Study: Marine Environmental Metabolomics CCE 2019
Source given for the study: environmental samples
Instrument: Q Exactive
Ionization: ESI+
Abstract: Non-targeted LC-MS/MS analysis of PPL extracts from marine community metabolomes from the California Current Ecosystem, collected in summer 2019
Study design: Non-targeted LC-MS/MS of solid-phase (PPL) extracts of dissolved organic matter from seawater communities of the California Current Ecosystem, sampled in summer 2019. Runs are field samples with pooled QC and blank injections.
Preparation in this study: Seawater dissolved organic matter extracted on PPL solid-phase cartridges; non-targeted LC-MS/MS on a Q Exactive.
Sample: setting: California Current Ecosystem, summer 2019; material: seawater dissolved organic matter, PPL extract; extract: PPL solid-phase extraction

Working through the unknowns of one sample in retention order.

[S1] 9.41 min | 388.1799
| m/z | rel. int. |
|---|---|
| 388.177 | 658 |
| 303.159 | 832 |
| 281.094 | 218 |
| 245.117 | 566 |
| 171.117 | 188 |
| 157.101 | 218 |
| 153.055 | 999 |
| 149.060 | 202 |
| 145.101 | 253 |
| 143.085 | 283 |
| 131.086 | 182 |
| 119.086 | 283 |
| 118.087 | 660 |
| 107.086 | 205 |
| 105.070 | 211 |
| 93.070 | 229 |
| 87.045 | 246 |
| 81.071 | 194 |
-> Small ions: 171.117 C13H15+, 153.055 C8H9O3+, 143.085 C11H11+, 131.086 C10H11+, 119.086 C9H11+, 118.087 C5H12NO2+, 107.086 C8H11+, 105.070 C8H9+, 93.070 C7H9+, 87.045 C4H7O2+, 81.071 C6H9+.

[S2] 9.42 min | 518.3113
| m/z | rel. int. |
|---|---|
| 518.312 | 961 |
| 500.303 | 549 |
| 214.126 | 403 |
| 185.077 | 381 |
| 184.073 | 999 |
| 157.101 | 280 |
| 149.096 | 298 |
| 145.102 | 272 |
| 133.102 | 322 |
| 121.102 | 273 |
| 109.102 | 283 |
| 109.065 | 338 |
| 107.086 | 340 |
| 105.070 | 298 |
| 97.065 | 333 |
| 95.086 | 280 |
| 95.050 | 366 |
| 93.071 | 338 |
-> Small ions: 157.101 C12H13+, 149.096 C10H13O+, 121.102 C9H13+, 109.102 C8H13+, 109.065 C7H9O+, 107.086 C8H11+, 105.070 C8H9+, 97.065 C6H9O+, 95.086 C7H11+, 95.050 C6H7O+, 93.071 C7H9+.

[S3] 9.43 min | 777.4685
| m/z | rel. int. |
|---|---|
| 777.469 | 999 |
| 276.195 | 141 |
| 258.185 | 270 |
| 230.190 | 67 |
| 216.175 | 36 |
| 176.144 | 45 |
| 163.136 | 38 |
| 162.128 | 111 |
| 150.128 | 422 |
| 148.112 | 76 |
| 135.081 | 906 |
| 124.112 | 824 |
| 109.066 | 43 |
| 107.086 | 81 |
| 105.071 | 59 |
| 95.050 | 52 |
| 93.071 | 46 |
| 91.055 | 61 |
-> Small ions: 162.128 C11H16N+, 150.128 C10H16N+, 148.112 C10H14N+, 135.081 C9H11O+, 124.112 C8H14N+, 107.086 C8H11+, 105.071 C8H9+, 93.071 C7H9+, 91.055 C7H7+.
